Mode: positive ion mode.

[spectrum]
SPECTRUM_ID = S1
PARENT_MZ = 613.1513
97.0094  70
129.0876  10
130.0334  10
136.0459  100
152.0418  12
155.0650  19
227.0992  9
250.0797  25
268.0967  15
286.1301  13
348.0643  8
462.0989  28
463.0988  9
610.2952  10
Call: Best ion formula, uncertain: C20H26N10O11P+. A better scan would help confirm this. Confidence 0.72. RT 1.2 min.
Possible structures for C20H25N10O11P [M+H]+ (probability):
  Nc1nc2c(ncn2C2OC(COP(=O)(O)OC3C(CO)OC(n4cnc5c(N)ncnc54)C3O)C(O)C2O)c(=O)[nH]1: 13%
  Nc1nc2c(ncn2C2OC(CO)C(O)C2OP(=O)(O)OCC2OC(n3cnc4c(N)ncnc43)C(O)C2O)c(=O)[nH]1: 9%
  Nc1nc2c(ncn2C2OC(CO)C(OP(=O)(O)OCC3OC(n4cnc5c(N)ncnc54)C(O)C3O)C2O)c(=O)[nH]1: 5%
  COC1OC(n2cnc3c(=O)[nH]c(N)nc32)C(O)C1OP(=O)(O)OCC1OC(n2cnc3c(N)ncnc32)C(O)C1O: 3%
  not listed: 70%

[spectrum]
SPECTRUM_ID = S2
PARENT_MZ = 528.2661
110.0541  50
194.1078  19
212.1177  19 [C13H14N3+]
230.1277  77 [C13H16N3O+]
234.1132  100 [C13H16NO3+]
235.1098  45 [C15H13N3+•]
248.1435  36 [C18H18N+]
253.1197  28 [C12H17N2O4+]
301.1508  21
329.1544  19 [C11H25N2O9+ (loss of C12H13N3)]
341.2109  30
349.1802  54 [C21H23N3O2+•]
359.1639  34
377.1781  28 [C15H27N3O8+•]
Call: C23H38N5O9+; most likely C23H37N5O9 as [M+H]+. No structure assigned. A better scan would help confirm this. Confidence 0.74. RT 1.2 min.
Possible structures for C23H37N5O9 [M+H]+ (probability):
  CC(C)CC(NCC(=O)C(O)C(O)C(O)CO)C(=O)NC(Cc1cnc[nH]1)C(=O)N1CCCC1C(=O)O (in silico): 12%
  not listed: 88%

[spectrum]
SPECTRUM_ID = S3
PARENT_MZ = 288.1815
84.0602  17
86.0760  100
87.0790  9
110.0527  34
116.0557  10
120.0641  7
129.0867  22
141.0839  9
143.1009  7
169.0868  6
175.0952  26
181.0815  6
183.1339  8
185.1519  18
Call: Low-mass fragments fit 169.0868 C9H13O3+. RT 1.3 min.

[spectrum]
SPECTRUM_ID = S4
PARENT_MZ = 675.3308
112.0700  5
199.0964  4 [C10H15O4+]
215.1263  4
233.0886  3
241.1183  11
259.0820  3
269.1135  7
399.2245  3
528.2756  5
529.2598  4
546.2930  10
658.2982  17
659.3058  7
675.3324  100 [C27H47N8O12+ (precursor)]
Call: C27H47N8O12+; most likely C27H46N8O12 as [M+H]+. No structure assigned. A better scan would help confirm this. Confidence 0.81. RT 1.3 min.
Possible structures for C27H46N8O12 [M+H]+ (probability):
  CC(C)CC(NC(=O)C(CCC(=O)O)NC(=O)C(N)CCCN=C(N)N)C(=O)NC(CCC(=O)O)C(=O)NC(CCC(=O)O)C(=O)O: 13%
  CCC(C)C(NC(=O)C(CCC(=O)O)NC(=O)C(N)CCCNC(=N)N)C(=O)NC(CCC(=O)O)C(=O)NC(CCC(=O)O)C(=O)O (in silico): 4%
  not listed: 83%

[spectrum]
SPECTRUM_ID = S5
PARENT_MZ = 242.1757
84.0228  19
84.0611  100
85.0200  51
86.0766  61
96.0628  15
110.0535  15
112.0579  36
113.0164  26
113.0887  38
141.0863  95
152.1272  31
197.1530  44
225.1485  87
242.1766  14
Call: Best ion formula, uncertain: C13H24NO3+. Some main peaks are unassigned, so the spectrum may be mixed. RT 1.3 min.

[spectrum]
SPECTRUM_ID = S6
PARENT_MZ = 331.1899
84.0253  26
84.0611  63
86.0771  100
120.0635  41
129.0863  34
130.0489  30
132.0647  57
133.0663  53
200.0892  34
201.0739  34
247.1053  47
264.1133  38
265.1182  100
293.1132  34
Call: Unknown. RT 1.3 min.

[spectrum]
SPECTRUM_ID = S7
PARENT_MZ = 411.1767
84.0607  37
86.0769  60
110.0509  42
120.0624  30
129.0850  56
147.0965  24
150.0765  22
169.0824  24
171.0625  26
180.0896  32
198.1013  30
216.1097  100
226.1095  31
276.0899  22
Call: Unassigned. RT 1.4 min.

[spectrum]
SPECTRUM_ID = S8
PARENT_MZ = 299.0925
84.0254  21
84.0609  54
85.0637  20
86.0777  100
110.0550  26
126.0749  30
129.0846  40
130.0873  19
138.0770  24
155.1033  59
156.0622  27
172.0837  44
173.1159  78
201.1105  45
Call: Unassigned. RT 1.4 min.

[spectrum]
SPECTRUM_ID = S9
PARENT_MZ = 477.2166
102.0380  30
118.0721  21
129.0858  16
140.0543  32
141.0590  15
158.0680  15
183.0987  43
185.0813  24
203.0910  100 [C9H15O5+]
213.0765  21
229.1091  61 [C12H13N4O+]
230.1104  14
231.0865  89
241.0703  14 [C11H13O6+]
Call: Best ion formula, uncertain: C19H33N4O10+. A better scan would help confirm this. Confidence 0.60. RT 1.4 min.

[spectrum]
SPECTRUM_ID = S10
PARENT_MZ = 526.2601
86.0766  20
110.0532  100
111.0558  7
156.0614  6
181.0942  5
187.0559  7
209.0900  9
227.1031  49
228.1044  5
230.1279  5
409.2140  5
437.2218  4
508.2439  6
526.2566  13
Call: Best ion formula, uncertain: C22H36N7O8+. A better scan would help confirm this. Some main peaks are unassigned, so the spectrum may be mixed. RT 1.5 min.

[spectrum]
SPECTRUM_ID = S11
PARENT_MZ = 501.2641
86.0773  54
87.0360  16
116.0529  15
157.1193  99
185.1164  49 [C10H17O3+]
203.0902  100
204.0940  16
212.0904  15 [C8H12N4O3+•]
216.1099  17 [C7H14N5O3+]
241.0707  42
279.1247  18 [C18H17NO2+•]
283.0845  46
300.1125  18
317.1354  24 [C13H21N2O7+ (loss of C8H16N4O)]
Call: Best ion formula, uncertain: C21H37N6O8+. A better scan would help confirm this. Confidence 0.59. RT 1.5 min.
Possible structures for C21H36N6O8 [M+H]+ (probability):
  CC(C)CC(NC(=O)C(C)N)C(=O)NC(CC(N)=O)C(=O)NC(CO)C(=O)N1CCCC1C(=O)O: 8%
  CCC(C)C(N)C(=O)NC(C)C(=O)NCC(=O)NCC(=O)N1CCCC1C(=O)NC(CO)C(=O)O: 5%
  not listed: 87%

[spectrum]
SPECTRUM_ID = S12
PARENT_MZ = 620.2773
102.0354  30
148.0451  75
187.1295  57
197.1154  71 [C9H15N3O2+•]
203.0917  52
215.1295  49 [C12H15N4+]
231.0880  73 [C11H11N4O2+]
241.0730  88
259.0828  100 [C12H11N4O3+]
326.1630  59
455.9786  39
477.9868  48
540.0015  89
558.0143  67
Call: C25H42N5O13+; most likely C25H41N5O13 as [M+H]+. No structure assigned. A better scan would help confirm this. Confidence 0.90. RT 1.5 min.

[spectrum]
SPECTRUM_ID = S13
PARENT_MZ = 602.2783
84.0607  18
86.0409  20
147.0621  49
171.0632  100
188.0913  24 [C8H14NO4+]
201.1123  15
256.1595  21
260.1484  24 [C12H22NO5+]
268.0887  15 [C6H14N5O7+]
284.1539  48
412.2094  16
430.2248  52 [C13H32N7O9+ (loss of C11H8O2)]
431.2318  32
456.2089  22 [C19H30N5O8+ (loss of C5H10N2O3)]
Call: C24H40N7O11+; most likely C24H39N7O11 as [M+H]+. No structure assigned. A better scan would help confirm this. Confidence 0.85. RT 1.5 min.

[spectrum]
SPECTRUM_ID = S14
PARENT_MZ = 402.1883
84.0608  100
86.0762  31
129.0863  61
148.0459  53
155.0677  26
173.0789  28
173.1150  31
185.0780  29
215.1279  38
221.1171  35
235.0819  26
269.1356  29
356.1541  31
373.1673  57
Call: No annotation. RT 1.5 min.

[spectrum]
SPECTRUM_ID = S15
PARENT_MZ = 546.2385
84.0618  14
110.0596  15 [C6H8NO+]
129.0864  25
130.0354  13
136.0626  14 [C5H6N5+]
148.0383  13
157.0809  34
185.0791  33 [C7H11N3O3+•]
187.0908  31
215.0886  14 [C5H15N2O7+]
235.0799  46
244.1212  15 [C14H16N2O2+•]
332.1367  100 [C17H20N2O5+•]
333.1428  25
Call: Best ion formula, uncertain: C22H36N5O11+. A better scan would help confirm this. Confidence 0.73. RT 1.5 min.

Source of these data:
MS platform: maXis
Sample: extract: methanol; run type: medium control; method: polar C18 reverse phase, positive ESI, maXis Q-ToF; medium: reinforced clostridial medium with bile salts; strain: Prevotella oralis HGA0225; time: 72 h anaerobic incubation
Study: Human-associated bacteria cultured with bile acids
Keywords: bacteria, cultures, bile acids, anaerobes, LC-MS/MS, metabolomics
